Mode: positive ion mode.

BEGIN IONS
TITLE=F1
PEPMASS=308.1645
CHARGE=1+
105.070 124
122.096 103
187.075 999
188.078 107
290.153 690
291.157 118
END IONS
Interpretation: Fragments with one fitting formula: 122.096 C8H12N+, 105.070 C8H9+. No confident formula. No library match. Elutes at 1100 s.

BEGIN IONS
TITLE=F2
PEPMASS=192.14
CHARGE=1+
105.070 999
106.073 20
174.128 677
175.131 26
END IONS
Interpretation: Fragments with one fitting formula: 174.128 C12H16N+, 105.070 C8H9+. No confident formula. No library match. Elutes at 1136 s.

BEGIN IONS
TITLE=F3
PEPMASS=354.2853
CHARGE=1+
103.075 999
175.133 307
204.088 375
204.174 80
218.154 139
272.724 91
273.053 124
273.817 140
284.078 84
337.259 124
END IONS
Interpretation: Fragments with one fitting formula: 103.075 C5H11O2+. No confident formula. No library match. Elutes at 1209 s.

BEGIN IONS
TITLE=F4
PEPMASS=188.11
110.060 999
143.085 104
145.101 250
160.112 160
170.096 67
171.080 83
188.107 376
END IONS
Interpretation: No confident formula. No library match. Elutes at 1226 s.

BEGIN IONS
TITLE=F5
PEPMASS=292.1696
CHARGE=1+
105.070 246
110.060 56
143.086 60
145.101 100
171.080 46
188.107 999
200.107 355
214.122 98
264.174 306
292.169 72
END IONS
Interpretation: Fragments with one fitting formula: 145.101 C11H13+, 143.086 C11H11+, 110.060 C6H8NO+, 105.070 C8H9+. No confident formula. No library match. Elutes at 1230 s.

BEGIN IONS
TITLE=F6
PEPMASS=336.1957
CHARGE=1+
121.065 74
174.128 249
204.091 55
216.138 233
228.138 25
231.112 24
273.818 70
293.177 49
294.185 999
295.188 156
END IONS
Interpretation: Fragments with one fitting formula: 174.128 C12H16N+, 121.065 C8H9O+. No confident formula. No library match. Elutes at 1243 s.

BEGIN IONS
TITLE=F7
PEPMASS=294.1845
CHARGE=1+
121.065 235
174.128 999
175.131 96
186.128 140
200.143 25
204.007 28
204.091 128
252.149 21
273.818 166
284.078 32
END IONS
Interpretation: Fragments with one fitting formula: 174.128 C12H16N+, 121.065 C8H9O+. No confident formula. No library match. Elutes at 1244 s.

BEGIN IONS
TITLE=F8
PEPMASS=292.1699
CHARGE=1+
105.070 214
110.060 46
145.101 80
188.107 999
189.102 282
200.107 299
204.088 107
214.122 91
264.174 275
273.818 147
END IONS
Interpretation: Fragments with one fitting formula: 145.101 C11H13+, 105.070 C8H9+. No confident formula. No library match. Elutes at 1264 s.

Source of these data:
Organism listed for the study: Bacteria
Mass spectrometer: LTQ Orbitrap
Preparation in this study: Strains fermented 1 week in ISP-2 with sea salt and HP-20 resin at 25 C; cells and resin extracted twice with ethyl acetate; LTQ Orbitrap, positive mode, processed in MZmine.
Sample: medium: ISP-2 broth with sea salt; strain: isolate KP121; material: fermentation extract (cells and resin, ethyl acetate); method: LTQ Orbitrap positive mode
Data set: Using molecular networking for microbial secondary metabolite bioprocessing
